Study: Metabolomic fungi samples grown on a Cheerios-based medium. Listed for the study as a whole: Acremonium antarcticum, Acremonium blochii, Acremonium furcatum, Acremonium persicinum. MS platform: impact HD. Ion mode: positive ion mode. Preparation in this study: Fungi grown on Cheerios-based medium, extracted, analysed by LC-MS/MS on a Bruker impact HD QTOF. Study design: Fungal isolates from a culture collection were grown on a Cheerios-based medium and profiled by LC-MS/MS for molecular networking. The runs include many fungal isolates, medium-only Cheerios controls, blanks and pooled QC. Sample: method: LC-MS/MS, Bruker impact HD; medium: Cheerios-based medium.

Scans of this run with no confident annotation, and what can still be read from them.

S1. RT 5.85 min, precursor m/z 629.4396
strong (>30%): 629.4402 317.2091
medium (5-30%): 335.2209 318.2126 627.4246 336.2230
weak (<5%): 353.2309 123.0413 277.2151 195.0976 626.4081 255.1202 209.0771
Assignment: Fragments: 353.2309 C18H34NaO5+, 317.2091 C18H30NaO3+. Ion C36H62NaO7+, likely [M+Na]+ of C36H62O7; structure open. Likely class: Fatty Acyls.

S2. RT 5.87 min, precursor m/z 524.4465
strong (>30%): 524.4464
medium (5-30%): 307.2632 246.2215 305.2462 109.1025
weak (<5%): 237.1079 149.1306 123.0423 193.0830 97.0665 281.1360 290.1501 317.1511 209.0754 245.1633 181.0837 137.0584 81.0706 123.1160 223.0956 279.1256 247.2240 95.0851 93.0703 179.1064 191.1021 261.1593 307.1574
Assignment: Small ions: 95.0851 C7H11+, 93.0703 C7H9+, 81.0706 C6H9+.

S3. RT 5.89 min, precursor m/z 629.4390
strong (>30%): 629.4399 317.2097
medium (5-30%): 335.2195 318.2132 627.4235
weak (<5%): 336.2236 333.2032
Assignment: Peaks explained: 335.2195 C18H32NaO4+, 333.2032 C18H30NaO4+, 317.2097 C18H30NaO3+. Ion C36H62NaO7+, likely [M+Na]+ of C36H62O7; structure open. Likely class: Fatty Acyls.

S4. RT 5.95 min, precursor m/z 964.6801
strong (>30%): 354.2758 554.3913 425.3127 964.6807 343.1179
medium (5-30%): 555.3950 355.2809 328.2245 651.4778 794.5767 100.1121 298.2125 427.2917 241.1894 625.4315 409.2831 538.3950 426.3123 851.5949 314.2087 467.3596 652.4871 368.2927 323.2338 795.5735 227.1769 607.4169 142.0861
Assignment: Small ions: 100.1121 C6H14N+.

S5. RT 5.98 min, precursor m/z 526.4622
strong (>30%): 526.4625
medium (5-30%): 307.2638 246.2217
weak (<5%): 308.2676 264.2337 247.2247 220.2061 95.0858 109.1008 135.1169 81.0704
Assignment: Formula candidates: C35H60NO2+ (77% of fragment height). If right, neutral C35H59NO2, [M+H]+. Under C35H60NO2+: assigned ions: 307.2638 C20H35O2+, 246.2217 C17H28N+.

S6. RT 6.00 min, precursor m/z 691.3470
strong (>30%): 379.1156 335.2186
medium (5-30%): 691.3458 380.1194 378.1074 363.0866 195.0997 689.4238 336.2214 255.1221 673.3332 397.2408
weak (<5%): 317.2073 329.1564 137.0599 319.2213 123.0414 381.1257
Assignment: No confident match or formula.

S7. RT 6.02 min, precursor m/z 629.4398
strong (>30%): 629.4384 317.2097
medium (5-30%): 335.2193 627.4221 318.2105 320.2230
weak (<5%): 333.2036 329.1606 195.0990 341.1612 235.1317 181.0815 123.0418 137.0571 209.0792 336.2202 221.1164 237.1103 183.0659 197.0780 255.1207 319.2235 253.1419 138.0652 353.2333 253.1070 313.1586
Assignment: Ion C36H62NaO7+, likely [M+Na]+ of C36H62O7; structure open. Likely class: Fatty Acyls. A better scan would help confirm this.

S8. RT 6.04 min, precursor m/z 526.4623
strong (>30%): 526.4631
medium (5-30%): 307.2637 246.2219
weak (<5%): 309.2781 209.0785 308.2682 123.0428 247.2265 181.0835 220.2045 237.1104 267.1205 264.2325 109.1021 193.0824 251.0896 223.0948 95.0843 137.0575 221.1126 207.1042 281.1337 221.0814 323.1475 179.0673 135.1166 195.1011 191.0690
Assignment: Fragments: 307.2637 C20H35O2+, 246.2219 C17H28N+. Best ion formula, uncertain: C35H60NO2+.

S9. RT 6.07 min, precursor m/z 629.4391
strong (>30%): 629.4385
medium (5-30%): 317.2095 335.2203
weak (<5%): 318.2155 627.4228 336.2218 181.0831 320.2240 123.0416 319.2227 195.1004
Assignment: Fragment formulas: 335.2203 C18H32NaO4+, 317.2095 C18H30NaO3+, 195.1004 C9H16NaO3+, 181.0831 C8H14NaO3+. Ion C36H62NaO7+, likely [M+Na]+ of C36H62O7; structure open. Likely class: Fatty Acyls.

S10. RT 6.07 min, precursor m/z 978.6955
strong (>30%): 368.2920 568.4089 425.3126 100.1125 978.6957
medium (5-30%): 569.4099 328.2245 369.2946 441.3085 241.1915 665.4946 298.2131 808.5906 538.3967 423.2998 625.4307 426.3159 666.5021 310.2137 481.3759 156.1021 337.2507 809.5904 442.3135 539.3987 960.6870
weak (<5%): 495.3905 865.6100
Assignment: Small ions: 156.1021 C8H14NO2+, 100.1125 C6H14N+.

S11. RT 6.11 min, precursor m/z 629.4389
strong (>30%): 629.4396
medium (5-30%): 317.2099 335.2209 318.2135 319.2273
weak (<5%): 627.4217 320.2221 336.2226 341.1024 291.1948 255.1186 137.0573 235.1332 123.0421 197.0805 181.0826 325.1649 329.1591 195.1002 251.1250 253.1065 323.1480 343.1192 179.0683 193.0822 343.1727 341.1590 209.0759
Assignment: Ion C36H62NaO7+, likely [M+Na]+ of C36H62O7; structure open. Likely class: Fatty Acyls. A better scan would help confirm this.

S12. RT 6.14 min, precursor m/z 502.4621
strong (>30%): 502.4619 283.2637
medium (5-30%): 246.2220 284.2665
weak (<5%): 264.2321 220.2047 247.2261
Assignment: Best ion formula, uncertain: C33H60NO2+. Another ion of the same compound would help confirm this.

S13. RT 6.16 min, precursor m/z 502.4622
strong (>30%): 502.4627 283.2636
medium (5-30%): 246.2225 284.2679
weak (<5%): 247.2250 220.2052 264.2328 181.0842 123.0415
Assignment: Formula candidates: C33H60NO2+ (42% of fragment height). Under C33H60NO2+: assigned ions: 283.2636 C18H35O2+, 246.2225 C17H28N+.

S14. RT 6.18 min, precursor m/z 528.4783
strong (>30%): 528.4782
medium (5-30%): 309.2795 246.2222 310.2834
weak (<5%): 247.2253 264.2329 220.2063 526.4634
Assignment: Ion C35H62NO2+, likely [M+H]+ of C35H61NO2; structure open.
Candidates for C35H61NO2 [M+H]+, with the chance of each: C=C1C2CN(CCOC(=O)CCCCCCCC=CCCCCCCCC)CC3C2C(C(C)C)CCC13C (in silico), p=12%; something else, p=88%

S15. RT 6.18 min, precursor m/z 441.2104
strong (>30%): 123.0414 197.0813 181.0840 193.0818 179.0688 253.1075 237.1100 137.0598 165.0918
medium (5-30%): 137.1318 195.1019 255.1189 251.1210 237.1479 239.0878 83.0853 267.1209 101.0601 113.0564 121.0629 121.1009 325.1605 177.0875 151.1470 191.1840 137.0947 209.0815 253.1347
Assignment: Ion C20H34NaO9+, likely [M+Na]+ of C20H34O9; structure open. A better scan would help confirm this.

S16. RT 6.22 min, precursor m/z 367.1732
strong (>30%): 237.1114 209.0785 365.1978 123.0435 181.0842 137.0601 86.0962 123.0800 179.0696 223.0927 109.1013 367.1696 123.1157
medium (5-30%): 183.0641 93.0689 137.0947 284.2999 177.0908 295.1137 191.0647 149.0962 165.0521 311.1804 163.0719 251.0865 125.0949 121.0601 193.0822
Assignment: Small ions: 149.0962 C10H13O+, 109.1013 C8H13+, 86.0962 C5H12N+. Often a marker: 86.0962 (leucine or isoleucine immonium); isomers are possible.

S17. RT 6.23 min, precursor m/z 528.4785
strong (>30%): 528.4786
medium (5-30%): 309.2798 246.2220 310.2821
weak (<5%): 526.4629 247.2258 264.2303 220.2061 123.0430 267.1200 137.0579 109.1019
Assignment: Fragments: 309.2798 C20H37O2+, 246.2220 C17H28N+, 220.2061 C15H26N+. Ion C35H62NO2+, likely [M+H]+ of C35H61NO2; structure open.
Candidates for C35H61NO2 [M+H]+, with the chance of each: C=C1C2CN(CCOC(=O)CCCCCCCC=CCCCCCCCC)CC3C2C(C(C)C)CCC13C (in silico), p=12%; something else, p=88%

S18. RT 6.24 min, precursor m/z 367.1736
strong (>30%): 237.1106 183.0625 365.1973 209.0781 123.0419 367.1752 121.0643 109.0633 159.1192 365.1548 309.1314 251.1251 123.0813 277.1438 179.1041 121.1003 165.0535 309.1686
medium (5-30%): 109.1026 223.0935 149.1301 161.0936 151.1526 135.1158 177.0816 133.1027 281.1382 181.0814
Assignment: Main product ions: 237.1106 C11H18NaO4+, 183.0625 C7H12NaO4+. Best ion formula, uncertain: C17H28NaO7+.

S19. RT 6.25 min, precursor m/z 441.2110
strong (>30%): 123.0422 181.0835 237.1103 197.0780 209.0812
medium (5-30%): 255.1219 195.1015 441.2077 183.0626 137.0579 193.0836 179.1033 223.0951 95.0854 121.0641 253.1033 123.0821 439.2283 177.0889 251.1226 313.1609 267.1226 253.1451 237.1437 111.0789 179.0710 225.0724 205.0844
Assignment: Ion C20H34NaO9+, likely [M+Na]+ of C20H34O9; structure open. A better scan would help confirm this.
